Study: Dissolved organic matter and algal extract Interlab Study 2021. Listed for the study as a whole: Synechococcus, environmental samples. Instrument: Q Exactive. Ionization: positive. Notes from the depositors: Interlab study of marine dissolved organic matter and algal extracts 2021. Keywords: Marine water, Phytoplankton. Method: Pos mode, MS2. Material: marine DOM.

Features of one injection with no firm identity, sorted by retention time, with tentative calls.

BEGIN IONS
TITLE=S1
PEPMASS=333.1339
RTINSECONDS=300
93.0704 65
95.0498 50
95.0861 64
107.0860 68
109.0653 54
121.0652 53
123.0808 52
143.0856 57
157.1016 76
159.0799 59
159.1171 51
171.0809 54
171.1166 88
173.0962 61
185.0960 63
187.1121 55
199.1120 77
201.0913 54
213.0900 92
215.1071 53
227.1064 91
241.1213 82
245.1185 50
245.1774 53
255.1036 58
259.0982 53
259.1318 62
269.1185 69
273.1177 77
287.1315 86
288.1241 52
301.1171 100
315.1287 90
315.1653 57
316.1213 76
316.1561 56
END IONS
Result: Assigned ions: 227.1064 C15H15O2+, 199.1120 C14H15O+, 171.1166 C13H15+, 157.1016 C12H13+. Ion C18H21O6+, likely [M+H]+ of C18H20O6; structure open.

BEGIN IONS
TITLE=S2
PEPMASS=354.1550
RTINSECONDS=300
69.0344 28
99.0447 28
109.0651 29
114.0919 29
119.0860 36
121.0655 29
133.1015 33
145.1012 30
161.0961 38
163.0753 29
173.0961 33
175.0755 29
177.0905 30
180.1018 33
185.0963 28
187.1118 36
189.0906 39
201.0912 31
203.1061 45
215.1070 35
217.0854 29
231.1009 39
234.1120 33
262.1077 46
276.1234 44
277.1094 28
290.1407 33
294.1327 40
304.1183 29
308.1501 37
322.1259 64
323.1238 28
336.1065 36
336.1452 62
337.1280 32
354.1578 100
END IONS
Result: Fragments: 336.1452 C17H22NO6+, 308.1501 C16H22NO5+, 276.1234 C15H18NO4+, 262.1077 C14H16NO4+, 187.1118 C13H15O+, 161.0961 C11H13O+. Best ion formula, uncertain: C17H24NO7+.

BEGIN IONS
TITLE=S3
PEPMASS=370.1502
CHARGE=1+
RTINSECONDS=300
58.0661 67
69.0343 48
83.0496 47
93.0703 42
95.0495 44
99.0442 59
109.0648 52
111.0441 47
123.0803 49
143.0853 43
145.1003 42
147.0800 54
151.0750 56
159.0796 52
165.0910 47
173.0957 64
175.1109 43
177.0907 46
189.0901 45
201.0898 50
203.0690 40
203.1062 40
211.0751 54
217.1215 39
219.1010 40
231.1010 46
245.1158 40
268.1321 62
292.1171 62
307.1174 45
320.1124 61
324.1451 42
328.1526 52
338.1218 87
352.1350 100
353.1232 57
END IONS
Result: Assigned ions: 320.1124 C16H18NO6+, 173.0957 C12H13O+, 99.0442 C5H7O2+. Best ion formula, uncertain: C17H24NO8+.

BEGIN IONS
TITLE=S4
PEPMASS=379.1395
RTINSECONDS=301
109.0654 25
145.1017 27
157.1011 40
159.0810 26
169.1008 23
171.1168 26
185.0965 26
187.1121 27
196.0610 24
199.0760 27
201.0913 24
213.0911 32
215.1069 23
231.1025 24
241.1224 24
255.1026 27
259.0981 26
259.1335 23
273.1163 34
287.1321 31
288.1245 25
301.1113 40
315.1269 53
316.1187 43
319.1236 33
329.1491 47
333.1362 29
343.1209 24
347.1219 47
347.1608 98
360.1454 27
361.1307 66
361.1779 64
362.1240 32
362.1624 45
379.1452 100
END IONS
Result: Assigned ions: 361.1307 C19H21O7+, 333.1362 C18H21O6+, 213.0911 C14H13O2+, 157.1011 C12H13+. Best ion formula, uncertain: C19H23O8+.

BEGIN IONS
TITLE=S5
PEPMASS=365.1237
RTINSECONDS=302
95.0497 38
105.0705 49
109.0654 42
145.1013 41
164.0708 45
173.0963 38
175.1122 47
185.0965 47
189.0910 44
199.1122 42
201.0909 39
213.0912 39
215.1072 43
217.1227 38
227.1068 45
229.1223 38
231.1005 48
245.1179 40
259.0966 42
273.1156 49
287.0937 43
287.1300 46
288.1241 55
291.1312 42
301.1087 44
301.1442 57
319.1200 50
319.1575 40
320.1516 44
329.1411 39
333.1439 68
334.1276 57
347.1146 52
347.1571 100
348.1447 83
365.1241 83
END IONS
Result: Fragments: 347.1146 C18H19O7+, 319.1200 C17H19O6+. Best ion formula, uncertain: C18H21O8+.

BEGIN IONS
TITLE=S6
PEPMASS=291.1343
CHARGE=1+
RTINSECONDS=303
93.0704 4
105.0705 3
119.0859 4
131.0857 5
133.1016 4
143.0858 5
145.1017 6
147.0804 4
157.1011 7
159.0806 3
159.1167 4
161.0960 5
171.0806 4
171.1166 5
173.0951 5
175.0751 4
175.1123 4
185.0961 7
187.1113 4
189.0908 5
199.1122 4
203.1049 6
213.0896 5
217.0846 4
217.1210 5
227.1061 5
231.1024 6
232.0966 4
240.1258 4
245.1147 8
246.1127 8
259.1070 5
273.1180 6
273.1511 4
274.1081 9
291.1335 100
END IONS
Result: Assigned ions: 274.1081 C15H16NO4+, 246.1127 C14H16NO3+, 231.1024 C14H15O3+, 185.0961 C13H13O+, 157.1011 C12H13+, 145.1017 C11H13+. Best ion formula, uncertain: C15H19N2O4+.

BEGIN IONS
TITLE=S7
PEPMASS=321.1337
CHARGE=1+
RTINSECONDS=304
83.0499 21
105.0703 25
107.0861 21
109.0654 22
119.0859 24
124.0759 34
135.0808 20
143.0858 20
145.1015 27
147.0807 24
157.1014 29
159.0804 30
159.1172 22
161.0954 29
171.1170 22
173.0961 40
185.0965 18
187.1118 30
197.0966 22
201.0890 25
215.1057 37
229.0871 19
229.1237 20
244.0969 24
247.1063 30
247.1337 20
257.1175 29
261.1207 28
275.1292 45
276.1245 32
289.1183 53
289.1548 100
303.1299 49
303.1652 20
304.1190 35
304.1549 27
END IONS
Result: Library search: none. Formula: undetermined. Neutral losses: CH2O2 to 275.1292, CH2O2 + H2O to 257.1175, C6H10O5 to 159.0804, C6H8O6 to 145.1015. Low-mass fragments fit 171.1170 C13H15+, 159.1172 C12H15+, 157.1014 C12H13+, 145.1015 C11H13+, 119.0859 C9H11+, 109.0654 C7H9O+, 105.0703 C8H9+, 83.0499 C5H7O+.

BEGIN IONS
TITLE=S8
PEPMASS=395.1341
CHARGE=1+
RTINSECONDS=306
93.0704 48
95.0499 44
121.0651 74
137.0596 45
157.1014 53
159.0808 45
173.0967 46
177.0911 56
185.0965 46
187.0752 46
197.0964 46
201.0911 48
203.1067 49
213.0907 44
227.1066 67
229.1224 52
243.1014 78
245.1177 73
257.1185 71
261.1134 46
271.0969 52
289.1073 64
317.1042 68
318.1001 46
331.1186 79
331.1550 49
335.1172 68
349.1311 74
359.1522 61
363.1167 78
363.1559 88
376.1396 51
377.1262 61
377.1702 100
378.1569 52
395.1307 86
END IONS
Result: Main product ions: 331.1186 C18H19O6+, 243.1014 C15H15O3+, 121.0651 C8H9O+. Ion C19H23O9+, likely [M+H]+ of C19H22O9; structure open.

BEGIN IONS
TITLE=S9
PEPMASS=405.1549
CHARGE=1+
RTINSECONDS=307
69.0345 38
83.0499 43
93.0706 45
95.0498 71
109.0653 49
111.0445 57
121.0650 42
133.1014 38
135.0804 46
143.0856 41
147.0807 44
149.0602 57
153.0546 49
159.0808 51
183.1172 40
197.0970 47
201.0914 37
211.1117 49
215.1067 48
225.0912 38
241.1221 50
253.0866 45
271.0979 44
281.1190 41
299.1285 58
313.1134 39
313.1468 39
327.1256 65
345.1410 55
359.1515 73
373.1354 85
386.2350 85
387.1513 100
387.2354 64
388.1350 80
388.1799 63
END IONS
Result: Peaks explained: 359.1515 C20H23O6+, 95.0498 C6H7O+. Ion C21H25O8+, likely [M+H]+ of C21H24O8; structure open.

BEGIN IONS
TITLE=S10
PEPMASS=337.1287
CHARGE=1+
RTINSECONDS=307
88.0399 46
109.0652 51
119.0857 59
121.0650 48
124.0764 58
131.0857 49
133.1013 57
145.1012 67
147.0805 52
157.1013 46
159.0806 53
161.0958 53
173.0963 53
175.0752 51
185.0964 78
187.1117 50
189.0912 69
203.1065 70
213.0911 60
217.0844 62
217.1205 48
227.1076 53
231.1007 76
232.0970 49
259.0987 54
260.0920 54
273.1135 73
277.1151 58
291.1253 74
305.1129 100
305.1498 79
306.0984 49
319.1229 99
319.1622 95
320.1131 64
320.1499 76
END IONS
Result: Assigned ions: 291.1253 C16H19O5+, 273.1135 C16H17O4+, 203.1065 C13H15O2+, 185.0964 C13H13O+. Ion C17H21O7+, likely [M+H]+ of C17H20O7; structure open.

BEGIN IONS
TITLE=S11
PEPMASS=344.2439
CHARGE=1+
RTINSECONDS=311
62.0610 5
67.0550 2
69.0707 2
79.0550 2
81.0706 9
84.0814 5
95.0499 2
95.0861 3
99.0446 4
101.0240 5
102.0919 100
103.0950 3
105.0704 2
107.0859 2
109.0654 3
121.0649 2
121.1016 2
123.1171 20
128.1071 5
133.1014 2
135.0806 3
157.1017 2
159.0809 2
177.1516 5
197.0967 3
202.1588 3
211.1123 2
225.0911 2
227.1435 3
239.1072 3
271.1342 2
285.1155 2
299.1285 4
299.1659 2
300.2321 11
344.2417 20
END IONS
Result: Assigned ions: 123.1171 C9H15+, 102.0919 C5H12NO+. Ion C18H34NO5+, likely [M+H]+ of C18H33NO5; structure open.

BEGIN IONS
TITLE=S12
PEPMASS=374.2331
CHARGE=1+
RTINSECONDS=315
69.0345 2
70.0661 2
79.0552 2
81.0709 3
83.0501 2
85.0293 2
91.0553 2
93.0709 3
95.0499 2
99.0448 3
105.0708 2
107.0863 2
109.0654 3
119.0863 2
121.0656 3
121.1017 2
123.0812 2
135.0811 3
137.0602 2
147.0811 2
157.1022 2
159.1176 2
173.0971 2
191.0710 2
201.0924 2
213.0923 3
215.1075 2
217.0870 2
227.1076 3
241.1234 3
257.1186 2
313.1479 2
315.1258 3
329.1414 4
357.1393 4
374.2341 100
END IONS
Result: Peaks explained: 135.0811 C9H11O+, 109.0654 C7H9O+. Best ion formula, uncertain: C22H32NO4+.

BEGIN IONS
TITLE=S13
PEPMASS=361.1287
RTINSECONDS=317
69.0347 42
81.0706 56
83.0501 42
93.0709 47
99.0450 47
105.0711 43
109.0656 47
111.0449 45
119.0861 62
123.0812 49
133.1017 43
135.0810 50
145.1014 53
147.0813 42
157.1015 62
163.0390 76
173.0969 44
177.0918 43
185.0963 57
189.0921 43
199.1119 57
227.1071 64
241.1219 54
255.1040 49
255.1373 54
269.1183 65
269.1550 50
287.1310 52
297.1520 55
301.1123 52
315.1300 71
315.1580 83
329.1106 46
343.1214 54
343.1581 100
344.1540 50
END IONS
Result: Ion C17H22NaO7+, likely [M+Na]+ of C17H22O7; structure open. Another ion of the same compound would help confirm this.

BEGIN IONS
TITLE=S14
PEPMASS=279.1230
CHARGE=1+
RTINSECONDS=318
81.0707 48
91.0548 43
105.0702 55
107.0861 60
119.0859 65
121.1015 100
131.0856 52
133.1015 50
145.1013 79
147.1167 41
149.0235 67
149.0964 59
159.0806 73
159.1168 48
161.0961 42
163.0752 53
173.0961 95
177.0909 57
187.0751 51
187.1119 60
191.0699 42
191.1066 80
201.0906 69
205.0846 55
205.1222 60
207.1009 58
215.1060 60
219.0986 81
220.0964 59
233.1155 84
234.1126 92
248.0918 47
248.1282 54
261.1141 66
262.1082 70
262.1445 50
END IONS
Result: Assigned ions: 191.1066 C12H15O2+, 173.0961 C12H13O+. Ion C15H19O5+, likely [M+H]+ of C15H18O5; structure open.

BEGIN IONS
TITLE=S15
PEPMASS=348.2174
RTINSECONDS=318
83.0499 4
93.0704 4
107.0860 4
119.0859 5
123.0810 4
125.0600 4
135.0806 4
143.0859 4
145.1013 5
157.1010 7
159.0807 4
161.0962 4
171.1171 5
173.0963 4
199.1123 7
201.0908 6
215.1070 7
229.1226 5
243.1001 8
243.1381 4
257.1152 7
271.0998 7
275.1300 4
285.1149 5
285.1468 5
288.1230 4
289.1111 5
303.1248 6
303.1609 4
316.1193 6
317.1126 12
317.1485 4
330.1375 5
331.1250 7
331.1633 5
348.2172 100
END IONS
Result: Main product ions: 215.1070 C14H15O2+, 199.1123 C14H15O+. Ion C20H30NO4+, likely [M+NH4]+ of C20H26O4; structure open.

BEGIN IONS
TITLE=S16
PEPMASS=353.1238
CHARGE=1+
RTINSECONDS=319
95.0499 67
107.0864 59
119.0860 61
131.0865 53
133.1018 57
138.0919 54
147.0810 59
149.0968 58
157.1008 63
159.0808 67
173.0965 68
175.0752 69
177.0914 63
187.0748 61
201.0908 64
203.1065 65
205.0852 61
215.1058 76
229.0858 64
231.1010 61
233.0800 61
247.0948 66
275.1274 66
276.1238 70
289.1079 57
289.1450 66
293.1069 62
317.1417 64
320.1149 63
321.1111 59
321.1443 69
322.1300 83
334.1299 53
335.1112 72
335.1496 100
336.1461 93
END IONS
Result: Main product ions: 275.1274 C16H19O4+, 203.1065 C13H15O2+, 175.0752 C11H11O2+, 173.0965 C12H13O+, 159.0808 C11H11O+, 95.0499 C6H7O+. Ion C17H21O8+, likely [M+H]+ of C17H20O8; structure open.
